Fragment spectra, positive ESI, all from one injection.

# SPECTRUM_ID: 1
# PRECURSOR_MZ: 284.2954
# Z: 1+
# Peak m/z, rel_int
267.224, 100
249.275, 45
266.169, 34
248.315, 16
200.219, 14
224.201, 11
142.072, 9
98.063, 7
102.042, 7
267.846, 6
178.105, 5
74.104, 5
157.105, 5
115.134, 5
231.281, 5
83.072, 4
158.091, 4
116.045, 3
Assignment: Best ion formula, uncertain: C18H38NO+. Much of the strong signal is not assigned to this ion. RT 1844 s.

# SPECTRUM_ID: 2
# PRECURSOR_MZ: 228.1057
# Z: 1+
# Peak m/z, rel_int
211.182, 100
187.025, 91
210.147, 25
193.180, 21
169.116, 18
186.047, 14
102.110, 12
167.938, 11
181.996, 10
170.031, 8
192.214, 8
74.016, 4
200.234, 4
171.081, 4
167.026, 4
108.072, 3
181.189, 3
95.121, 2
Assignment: Best ion formula, uncertain: C11H18NO2S+. A better scan would help confirm this. Much of the strong signal is not assigned to this ion. RT 1871 s.

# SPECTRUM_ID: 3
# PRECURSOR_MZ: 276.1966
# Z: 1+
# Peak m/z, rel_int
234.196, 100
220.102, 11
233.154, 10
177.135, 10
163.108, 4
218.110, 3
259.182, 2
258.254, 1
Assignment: The ion is C17H26NO2+. A better scan would help confirm this. RT 1897 s.

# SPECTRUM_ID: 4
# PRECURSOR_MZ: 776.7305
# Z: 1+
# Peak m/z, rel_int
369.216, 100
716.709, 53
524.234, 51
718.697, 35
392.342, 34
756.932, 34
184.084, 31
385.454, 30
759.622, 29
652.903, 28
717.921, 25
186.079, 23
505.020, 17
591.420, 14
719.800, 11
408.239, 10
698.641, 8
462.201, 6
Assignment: Best ion formula, uncertain: C53H94NO2+. A better scan would help confirm this. RT 1879 s.

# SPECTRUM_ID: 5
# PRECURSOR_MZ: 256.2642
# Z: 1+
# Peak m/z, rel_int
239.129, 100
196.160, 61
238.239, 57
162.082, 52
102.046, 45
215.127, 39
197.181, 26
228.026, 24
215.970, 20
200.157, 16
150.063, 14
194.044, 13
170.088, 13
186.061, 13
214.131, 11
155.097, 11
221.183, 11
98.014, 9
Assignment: Best ion formula, uncertain: C16H34NO+. A better scan would help confirm this. Much of the strong signal is not assigned to this ion. RT 1967 s.

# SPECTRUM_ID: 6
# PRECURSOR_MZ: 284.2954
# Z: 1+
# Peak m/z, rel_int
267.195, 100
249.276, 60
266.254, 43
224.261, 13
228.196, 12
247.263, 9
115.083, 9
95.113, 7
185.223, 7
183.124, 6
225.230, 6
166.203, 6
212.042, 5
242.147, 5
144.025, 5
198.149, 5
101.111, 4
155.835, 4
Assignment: Best ion formula, uncertain: C18H38NO+. Much of the strong signal is not assigned to this ion. RT 1972 s.

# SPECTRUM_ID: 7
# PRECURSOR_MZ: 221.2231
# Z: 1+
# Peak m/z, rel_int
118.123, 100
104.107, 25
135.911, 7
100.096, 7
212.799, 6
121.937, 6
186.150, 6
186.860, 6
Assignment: Fragments with one fitting formula: 118.123 C6H16NO+, 104.107 C5H14NO+. Often a marker: 104.107 (choline); isomers are possible. RT 1930 s.

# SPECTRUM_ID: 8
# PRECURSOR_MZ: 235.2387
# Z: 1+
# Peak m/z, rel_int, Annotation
118.123, 100, C6H16NO+
132.139, 6, C7H18NO+
235.240, 2, precursor
142.855, 1, 
223.850, 1, 
114.838, 1, 
143.898, 1, 
190.842, 1, 
210.183, 1, 
212.028, 1, 
Assignment: The ion is C12H31N2O2+. A better scan would help confirm this. RT 1974 s.

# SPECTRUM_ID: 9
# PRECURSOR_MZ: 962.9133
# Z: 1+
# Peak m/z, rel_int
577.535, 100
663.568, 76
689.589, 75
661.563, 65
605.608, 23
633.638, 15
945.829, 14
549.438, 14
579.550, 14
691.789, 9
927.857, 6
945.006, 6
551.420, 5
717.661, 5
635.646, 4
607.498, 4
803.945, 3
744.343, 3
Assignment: Best ion formula, uncertain: C61H120NO6+. Much of the strong signal is not assigned to this ion. RT 1868 s.

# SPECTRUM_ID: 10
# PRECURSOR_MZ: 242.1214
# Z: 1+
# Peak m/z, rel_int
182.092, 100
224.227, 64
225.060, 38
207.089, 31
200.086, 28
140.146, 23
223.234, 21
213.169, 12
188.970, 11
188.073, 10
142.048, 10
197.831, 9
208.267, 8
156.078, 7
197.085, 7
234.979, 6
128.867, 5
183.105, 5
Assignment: Best ion formula, uncertain: C12H20NO2S+. A better scan would help confirm this. Much of the strong signal is not assigned to this ion. RT 1943 s.

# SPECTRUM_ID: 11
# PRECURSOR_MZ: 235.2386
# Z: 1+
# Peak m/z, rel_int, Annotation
118.123, 100, C6H16NO+
132.139, 7, C7H18NO+
224.773, 1, 
218.770, 1, 
115.076, 1, 
104.997, 1, 
Assignment: Best ion formula, uncertain: C12H31N2O2+. RT 1842 s.

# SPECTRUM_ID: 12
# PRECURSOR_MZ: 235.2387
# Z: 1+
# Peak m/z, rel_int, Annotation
118.123, 100, C6H16NO+
132.138, 6, C7H18NO+
155.023, 2, 
140.908, 1, 
98.012, 1, 
115.028, 1, 
154.852, 1, 
228.862, 1, 
151.093, 1, 
133.876, 1, 
Assignment: The ion is C12H31N2O2+. A better scan would help confirm this. RT 1896 s.

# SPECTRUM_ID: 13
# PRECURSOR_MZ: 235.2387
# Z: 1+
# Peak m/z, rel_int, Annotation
118.123, 100, C6H16NO+
132.139, 8, C7H18NO+
90.028, 2, 
188.021, 1, 
179.065, 1, 
212.918, 1, 
Assignment: Best ion formula, uncertain: C12H31N2O2+. RT 1864 s.

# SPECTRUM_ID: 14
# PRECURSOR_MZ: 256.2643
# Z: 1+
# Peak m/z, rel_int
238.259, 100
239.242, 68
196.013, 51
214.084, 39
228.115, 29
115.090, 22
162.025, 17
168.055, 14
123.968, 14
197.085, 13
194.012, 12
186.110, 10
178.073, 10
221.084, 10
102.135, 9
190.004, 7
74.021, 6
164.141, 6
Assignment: Best ion formula, uncertain: C16H34NO+. A better scan would help confirm this. Much of the strong signal is not assigned to this ion. RT 1893 s.

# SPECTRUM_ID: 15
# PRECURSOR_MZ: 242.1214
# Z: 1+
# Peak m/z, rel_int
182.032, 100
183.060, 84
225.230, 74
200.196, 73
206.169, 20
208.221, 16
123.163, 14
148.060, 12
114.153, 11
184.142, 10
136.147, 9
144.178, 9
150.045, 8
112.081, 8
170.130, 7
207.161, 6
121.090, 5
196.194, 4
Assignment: Best ion formula, uncertain: C12H20NO2S+. A better scan would help confirm this. Much of the strong signal is not assigned to this ion. RT 1868 s.

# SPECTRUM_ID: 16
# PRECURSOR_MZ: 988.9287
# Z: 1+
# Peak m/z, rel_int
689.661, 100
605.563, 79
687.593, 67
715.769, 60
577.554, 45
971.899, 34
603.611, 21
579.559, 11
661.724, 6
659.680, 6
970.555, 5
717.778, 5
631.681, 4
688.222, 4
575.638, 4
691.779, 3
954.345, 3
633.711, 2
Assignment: Best ion formula, uncertain: C63H122NO6+. RT 1858 s.

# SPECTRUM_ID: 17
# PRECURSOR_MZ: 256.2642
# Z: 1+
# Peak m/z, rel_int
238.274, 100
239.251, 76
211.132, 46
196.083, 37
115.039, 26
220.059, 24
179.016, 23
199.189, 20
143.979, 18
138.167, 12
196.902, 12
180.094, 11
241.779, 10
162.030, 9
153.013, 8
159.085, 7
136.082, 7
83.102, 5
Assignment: Best ion formula, uncertain: C16H34NO+. A better scan would help confirm this. Much of the strong signal is not assigned to this ion. RT 1946 s.

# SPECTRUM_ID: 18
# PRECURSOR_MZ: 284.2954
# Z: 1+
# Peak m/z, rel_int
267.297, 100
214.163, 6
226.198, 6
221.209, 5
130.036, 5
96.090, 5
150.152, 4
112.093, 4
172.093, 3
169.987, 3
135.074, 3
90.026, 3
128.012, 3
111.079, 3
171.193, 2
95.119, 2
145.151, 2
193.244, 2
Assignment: Best ion formula, uncertain: C18H38NO+. Much of the strong signal is not assigned to this ion. RT 1950 s.

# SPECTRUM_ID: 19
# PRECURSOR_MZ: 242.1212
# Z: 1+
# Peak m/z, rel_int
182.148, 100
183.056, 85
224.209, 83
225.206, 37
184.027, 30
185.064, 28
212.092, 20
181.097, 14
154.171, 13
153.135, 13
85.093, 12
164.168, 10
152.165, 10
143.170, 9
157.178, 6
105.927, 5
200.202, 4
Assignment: Best ion formula, uncertain: C12H20NO2S+. A better scan would help confirm this. Much of the strong signal is not assigned to this ion. RT 1911 s.

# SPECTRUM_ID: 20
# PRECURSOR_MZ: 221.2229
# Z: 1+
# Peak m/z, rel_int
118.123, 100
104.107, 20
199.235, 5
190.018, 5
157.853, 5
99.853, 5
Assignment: Fragments with one fitting formula: 118.123 C6H16NO+, 104.107 C5H14NO+. Often a marker: 104.107 (choline); isomers are possible. RT 1900 s.

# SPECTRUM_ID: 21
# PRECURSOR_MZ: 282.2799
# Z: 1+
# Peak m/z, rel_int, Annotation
282.280, 100, precursor
265.253, 24, C18H33O+ (loss of NH3)
247.243, 23, C18H31+ (loss of H2O + NH3)
114.092, 8, C6H12NO+
97.101, 8, C7H13+
111.117, 7, C8H15+
149.133, 6, C11H17+
135.117, 6, C10H15+
128.107, 6, C7H14NO+
95.086, 6, C7H11+
109.101, 5, C8H13+
163.149, 5, 
142.123, 4, C8H16NO+
121.102, 4, C9H13+
156.139, 4, C9H18NO+
125.096, 4, C8H13O+
100.076, 4, C5H10NO+
170.154, 4, C10H20NO+
Assignment: Tentatively the lipid FA 18:1 amide (C18H35NO, [M+H]+). RT 1941 s.

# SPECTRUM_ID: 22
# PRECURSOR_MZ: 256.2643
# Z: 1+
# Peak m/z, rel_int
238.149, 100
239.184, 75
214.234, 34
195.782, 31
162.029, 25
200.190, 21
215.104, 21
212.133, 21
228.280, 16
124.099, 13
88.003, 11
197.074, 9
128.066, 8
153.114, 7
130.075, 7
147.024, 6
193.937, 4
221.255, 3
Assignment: Best ion formula, uncertain: C16H34NO+. A better scan would help confirm this. Much of the strong signal is not assigned to this ion. RT 1860 s.

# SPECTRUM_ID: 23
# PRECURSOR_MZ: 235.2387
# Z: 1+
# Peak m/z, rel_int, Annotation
118.123, 100, C6H16NO+
132.139, 7, C7H18NO+
186.015, 2, 
161.024, 2, 
201.153, 1, 
208.839, 1, 
202.244, 1, 
Assignment: Best ion formula, uncertain: C12H31N2O2+. RT 1931 s.

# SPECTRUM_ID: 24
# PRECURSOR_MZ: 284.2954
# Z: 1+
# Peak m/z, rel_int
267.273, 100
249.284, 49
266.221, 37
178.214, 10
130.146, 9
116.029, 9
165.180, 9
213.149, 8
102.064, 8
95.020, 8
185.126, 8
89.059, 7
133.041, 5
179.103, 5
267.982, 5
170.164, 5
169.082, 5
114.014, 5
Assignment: Best ion formula, uncertain: C18H38NO+. RT 1918 s.

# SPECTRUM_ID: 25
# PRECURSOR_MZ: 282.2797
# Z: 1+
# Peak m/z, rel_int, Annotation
282.280, 100, precursor
247.243, 23, C18H31+ (loss of H2O + NH3)
265.253, 21, C18H33O+ (loss of NH3)
97.101, 10, C7H13+
114.091, 8, C6H12NO+
111.117, 7, C8H15+
135.117, 7, C10H15+
128.107, 6, C7H14NO+
149.133, 5, C11H17+
95.086, 5, C7H11+
142.123, 5, C8H16NO+
100.076, 4, C5H10NO+
109.101, 4, C8H13+
121.101, 4, C9H13+
111.080, 4, C7H11O+
184.170, 4, C11H22NO+ (loss of C7H14)
125.096, 4, C8H13O+
163.149, 4, 
Assignment: Tentatively the lipid FA 18:1 amide (C18H35NO, [M+H]+). RT 1909 s.

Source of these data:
Organism: Homo sapiens
Mass spectrometer: LTQ Orbitrap Velos
Strain: HEK293T-ACE2
Material: cells
Treatment: SARS-CoV-2 infection (USA-WA1/2020)
Title: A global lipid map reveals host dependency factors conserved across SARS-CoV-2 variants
